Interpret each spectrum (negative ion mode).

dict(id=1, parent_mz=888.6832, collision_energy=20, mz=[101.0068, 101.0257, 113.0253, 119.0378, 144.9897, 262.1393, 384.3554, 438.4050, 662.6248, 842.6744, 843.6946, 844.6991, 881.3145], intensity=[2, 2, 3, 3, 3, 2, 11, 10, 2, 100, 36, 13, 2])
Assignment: Composition C49H94NO12-; not identified further. A better scan would help confirm this. Observed at 5.3 min.
Peaks: m/z 842.6744 C48H92NO10-

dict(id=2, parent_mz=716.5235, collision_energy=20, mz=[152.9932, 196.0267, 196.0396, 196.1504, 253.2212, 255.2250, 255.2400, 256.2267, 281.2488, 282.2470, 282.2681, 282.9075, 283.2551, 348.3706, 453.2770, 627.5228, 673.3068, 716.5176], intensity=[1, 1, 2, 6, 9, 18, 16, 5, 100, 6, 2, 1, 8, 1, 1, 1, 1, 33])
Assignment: Tentatively the lipid PE 34:1 (C39H76NO8P, [M-H]-). A better scan would help confirm this. Observed at 4.5 min.
Peaks: m/z 716.5176 precursor; m/z 281.2488 C18H33O2-

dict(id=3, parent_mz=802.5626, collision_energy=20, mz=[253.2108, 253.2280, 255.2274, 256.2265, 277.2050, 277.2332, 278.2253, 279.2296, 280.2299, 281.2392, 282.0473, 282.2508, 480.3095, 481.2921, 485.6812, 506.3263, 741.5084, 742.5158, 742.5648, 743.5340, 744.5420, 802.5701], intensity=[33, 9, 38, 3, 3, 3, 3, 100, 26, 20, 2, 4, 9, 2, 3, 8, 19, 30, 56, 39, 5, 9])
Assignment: Likely formula C42H80NO8P ([M+HCOO]-, ion C43H81NO10P-). Class: Glycerophospholipids. Observed at 4.2 min.
Peaks: m/z 741.5084 C41H74O9P-; m/z 506.3263 C25H49NO7P-; m/z 480.3095 C23H47NO7P-; m/z 280.2299 C17H30NO2-; m/z 279.2296 C18H31O2-

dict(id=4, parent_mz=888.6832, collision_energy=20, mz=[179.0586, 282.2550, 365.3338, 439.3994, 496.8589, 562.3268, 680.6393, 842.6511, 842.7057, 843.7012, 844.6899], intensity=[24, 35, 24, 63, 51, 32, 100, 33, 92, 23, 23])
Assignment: Composition C49H94NO12-; not identified further. Class: Sphingolipids. A better scan would help confirm this. Observed at 5.3 min.
Peaks: m/z 844.6899 C48H94NO10-; m/z 680.6393 C46H82NO2-; m/z 562.3268 C27H48NO11-

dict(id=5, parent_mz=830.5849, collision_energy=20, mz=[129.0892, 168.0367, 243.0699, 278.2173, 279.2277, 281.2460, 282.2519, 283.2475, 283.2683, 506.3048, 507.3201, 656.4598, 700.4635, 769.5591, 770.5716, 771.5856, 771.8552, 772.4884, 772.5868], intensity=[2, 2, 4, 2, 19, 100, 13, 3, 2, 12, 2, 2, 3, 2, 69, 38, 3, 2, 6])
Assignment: Tentatively the lipid PC 36:2 (C44H84NO8P, [M+HCOO]-). Observed at 4.6 min.
Peaks: m/z 771.5856 C44H84O8P-; m/z 770.5716 C43H81NO8P-; m/z 506.3048 C21H49NO10P-; m/z 281.2460 C18H33O2-

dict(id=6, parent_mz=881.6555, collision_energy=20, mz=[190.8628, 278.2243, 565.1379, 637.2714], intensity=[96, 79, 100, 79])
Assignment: Best ion formula, uncertain: C54H89O9-. A better scan would help confirm this. Some main peaks are unassigned, so the spectrum may be mixed. Observed at 5.7 min.

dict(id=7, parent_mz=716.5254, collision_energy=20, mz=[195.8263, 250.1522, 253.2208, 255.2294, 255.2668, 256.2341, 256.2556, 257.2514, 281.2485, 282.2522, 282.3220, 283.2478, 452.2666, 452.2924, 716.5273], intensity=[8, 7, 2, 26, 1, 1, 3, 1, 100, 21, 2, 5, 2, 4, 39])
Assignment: Tentatively the lipid PE 34:1 (C39H76NO8P, [M-H]-). A better scan would help confirm this. Observed at 4.5 min.
Peaks: m/z 716.5273 precursor; m/z 281.2485 C18H33O2-

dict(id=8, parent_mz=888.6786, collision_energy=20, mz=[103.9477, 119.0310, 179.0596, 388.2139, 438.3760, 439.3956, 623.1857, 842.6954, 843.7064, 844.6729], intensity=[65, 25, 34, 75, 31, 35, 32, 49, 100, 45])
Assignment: Best ion formula, uncertain: C49H94NO12-. Some main peaks are unassigned, so the spectrum may be mixed. Observed at 5.3 min.

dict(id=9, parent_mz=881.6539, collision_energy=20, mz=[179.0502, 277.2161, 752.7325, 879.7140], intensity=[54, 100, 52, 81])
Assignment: [M+HCOO]- of C53H88O7; probably CCCCCC=CCC=CCCCCCCCC(=O)OCC1OC(OC2CCC3(C)C(=CCC4C3CCC3(C)C(C(C)C=CC(CC)C(C)C)CCC43)C2)C(O)C(O)C1O or a near isomer. A better scan would help confirm this. Observed at 5.7 min.
Peaks: m/z 277.2161 C18H29O2-; m/z 179.0502 C13H7O-
Possible structures for C53H88O7 [M+HCOO]- (probability): 0.17 CCCCCC=CCC=CCCCCCCCC(=O)OCC1OC(OC2CCC3(C)C(=CCC4C3CCC3(C)C(C(C)C=CC(CC)C(C)C)CCC43)C2)C(O)C(O)C1O; 0.07 CC=C(CCC(C)C1CCC2C3CC=C4CC(OC5OC(COC(=O)CCCCCCCC=CCC=CCCCCC)C(O)C(O)C5O)CCC4(C)C3CCC12C)C(C)C; 0.76 other

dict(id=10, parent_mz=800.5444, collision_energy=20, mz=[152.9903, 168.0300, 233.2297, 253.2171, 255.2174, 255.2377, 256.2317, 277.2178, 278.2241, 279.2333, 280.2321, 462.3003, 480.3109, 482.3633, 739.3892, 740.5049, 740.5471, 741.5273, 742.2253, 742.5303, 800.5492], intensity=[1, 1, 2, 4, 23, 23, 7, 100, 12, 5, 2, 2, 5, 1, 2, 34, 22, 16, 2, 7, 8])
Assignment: Likely formula C42H78NO8P ([M+HCOO]-, ion C43H79NO10P-). Class: Glycerophospholipids. A better scan would help confirm this. Observed at 4.0 min.
Peaks: m/z 800.5492 precursor; m/z 480.3109 C23H47NO7P-; m/z 279.2333 C18H31O2-; m/z 277.2178 C18H29O2-; m/z 253.2171 C16H29O2-

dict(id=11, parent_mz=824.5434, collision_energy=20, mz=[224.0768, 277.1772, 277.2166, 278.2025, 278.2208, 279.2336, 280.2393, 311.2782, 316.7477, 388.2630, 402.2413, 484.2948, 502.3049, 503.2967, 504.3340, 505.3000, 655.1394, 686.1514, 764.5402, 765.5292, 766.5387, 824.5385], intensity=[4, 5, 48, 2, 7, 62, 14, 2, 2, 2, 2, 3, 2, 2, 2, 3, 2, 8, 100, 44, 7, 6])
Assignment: Best ion formula, uncertain: C45H79NO10P-. The call may need more than this one scan. Observed at 3.9 min.
Peaks: m/z 824.5385 precursor; m/z 279.2336 C18H31O2-; m/z 277.2166 C18H29O2-; m/z 277.1772 C17H25O3-; m/z 224.0768 C7H14NO7-

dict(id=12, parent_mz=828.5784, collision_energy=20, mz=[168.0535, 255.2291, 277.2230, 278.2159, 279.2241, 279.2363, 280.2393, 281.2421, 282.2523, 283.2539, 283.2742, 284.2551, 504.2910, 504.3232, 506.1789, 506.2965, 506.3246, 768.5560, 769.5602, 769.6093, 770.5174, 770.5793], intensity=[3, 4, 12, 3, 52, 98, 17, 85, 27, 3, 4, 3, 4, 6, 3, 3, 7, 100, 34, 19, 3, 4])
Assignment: Tentatively the lipid PC 36:3 (C44H82NO8P, [M+HCOO]-). Observed at 4.3 min.
Peaks: m/z 768.5560 C43H79NO8P-; m/z 506.3246 C25H49NO7P-

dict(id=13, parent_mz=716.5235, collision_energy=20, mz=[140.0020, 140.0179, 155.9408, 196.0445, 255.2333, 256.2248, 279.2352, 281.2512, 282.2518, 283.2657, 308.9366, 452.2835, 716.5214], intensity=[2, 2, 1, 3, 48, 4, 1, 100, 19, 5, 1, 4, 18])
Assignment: Tentatively the lipid PE 34:1 (C39H76NO8P, [M-H]-). Observed at 4.5 min.
Peaks: m/z 716.5214 precursor; m/z 283.2657 C18H35O2-; m/z 281.2512 C18H33O2-; m/z 256.2248 C15H30NO2-; m/z 255.2333 C16H31O2-

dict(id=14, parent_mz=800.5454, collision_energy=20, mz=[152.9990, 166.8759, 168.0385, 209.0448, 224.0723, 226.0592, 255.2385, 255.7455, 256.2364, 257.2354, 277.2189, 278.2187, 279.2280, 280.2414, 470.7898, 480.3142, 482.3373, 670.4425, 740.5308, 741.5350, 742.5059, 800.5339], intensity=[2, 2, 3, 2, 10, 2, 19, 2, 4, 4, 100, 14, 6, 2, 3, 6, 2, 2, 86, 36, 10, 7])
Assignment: Likely formula C42H78NO8P ([M+HCOO]-, ion C43H79NO10P-). Observed at 4.0 min.

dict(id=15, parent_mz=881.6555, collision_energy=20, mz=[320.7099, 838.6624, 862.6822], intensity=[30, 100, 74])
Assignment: Best ion formula, uncertain: C54H89O9-. A better scan would help confirm this. Some main peaks are unassigned, so the spectrum may be mixed. Observed at 5.7 min.

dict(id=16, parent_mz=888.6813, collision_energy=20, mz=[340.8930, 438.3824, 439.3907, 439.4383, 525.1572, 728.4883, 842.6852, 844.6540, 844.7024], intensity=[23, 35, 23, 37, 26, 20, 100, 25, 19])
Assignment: Composition C49H94NO12-; not identified further. A better scan would help confirm this. Observed at 5.3 min.

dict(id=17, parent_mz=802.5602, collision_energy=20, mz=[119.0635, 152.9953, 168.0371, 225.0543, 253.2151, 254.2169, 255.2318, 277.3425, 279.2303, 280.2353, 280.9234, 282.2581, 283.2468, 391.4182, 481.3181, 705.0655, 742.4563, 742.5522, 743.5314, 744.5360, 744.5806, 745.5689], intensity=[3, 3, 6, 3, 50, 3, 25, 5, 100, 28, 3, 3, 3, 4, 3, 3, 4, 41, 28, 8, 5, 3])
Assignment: Likely the lipid PC 34:2 (C42H80NO8P, [M+HCOO]-). Observed at 4.2 min.
Peaks: m/z 279.2303 C18H31O2-; m/z 255.2318 C16H31O2-; m/z 253.2151 C16H29O2-

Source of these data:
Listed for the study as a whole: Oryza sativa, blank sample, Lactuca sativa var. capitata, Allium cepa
MS platform: Waters Xevo G2 Q-Tof
Run details: tissue: fruit storage parenchyma(fruit flesh); organism: Actinidia deliciosa
Data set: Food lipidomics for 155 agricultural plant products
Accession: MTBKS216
